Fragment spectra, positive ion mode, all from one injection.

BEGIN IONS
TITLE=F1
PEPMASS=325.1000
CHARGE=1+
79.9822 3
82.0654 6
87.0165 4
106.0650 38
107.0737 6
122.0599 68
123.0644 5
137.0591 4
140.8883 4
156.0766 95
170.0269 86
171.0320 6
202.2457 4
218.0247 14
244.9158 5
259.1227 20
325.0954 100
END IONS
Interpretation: No formula scored well. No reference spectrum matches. Retention 3.6 min.

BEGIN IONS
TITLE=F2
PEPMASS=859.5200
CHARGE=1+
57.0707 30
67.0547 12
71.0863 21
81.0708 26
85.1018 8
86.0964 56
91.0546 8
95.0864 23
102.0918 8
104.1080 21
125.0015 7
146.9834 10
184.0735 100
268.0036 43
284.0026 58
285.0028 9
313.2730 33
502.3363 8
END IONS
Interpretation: No formula scored well. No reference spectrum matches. Retention 5.1 min.

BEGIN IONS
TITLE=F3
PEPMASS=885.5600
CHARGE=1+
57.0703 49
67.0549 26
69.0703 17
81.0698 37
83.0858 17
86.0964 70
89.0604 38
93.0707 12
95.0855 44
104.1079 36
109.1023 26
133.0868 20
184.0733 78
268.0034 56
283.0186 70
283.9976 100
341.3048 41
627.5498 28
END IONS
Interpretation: No formula scored well. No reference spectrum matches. Retention 5.2 min.

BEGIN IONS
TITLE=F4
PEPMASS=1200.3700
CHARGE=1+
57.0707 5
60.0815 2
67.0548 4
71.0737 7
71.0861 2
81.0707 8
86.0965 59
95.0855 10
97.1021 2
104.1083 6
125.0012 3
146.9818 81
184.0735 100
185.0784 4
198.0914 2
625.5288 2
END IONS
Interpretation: No formula scored well. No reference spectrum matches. Retention 5.4 min.

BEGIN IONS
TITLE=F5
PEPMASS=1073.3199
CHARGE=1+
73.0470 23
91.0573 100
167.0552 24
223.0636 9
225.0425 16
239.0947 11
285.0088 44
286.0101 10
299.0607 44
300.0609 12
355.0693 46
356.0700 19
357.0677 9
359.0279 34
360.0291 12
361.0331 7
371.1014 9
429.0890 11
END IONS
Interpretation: Likely siloxane background ion. Confidence 0.95. Retention 6.2 min.

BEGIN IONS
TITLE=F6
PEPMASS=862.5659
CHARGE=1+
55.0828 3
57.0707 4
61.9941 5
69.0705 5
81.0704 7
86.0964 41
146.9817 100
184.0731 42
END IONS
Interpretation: No formula scored well. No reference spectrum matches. Retention 6.7 min.

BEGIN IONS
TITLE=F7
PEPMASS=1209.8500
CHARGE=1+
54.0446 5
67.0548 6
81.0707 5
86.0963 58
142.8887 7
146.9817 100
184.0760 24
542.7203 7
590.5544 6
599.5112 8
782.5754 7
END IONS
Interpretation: No formula scored well. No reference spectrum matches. Retention 6.7 min.

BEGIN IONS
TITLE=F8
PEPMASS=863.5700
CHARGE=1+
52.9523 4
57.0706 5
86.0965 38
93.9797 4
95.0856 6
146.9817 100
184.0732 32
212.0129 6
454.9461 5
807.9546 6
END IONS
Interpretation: No formula scored well. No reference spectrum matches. Retention 6.9 min.

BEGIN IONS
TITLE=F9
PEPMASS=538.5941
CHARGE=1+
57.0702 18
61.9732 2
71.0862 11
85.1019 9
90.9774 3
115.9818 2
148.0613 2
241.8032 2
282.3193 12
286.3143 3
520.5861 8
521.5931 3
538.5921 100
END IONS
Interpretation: No formula scored well. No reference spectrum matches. Retention 7.2 min.

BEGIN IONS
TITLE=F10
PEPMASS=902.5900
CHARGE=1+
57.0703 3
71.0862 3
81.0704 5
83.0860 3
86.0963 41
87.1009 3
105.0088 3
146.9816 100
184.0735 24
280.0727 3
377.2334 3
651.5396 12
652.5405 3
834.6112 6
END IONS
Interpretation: No formula scored well. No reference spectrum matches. Retention 7.4 min.

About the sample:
Instrument: Q Exactive
Preparation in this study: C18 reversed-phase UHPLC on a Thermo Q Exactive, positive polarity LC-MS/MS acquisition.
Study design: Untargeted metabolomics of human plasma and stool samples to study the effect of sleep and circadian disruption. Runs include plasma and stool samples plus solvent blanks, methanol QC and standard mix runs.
This injection: method: C18 RP-UHPLC, positive mode, Q Exactive; run type: standard
Data set: ONR HumanStudy
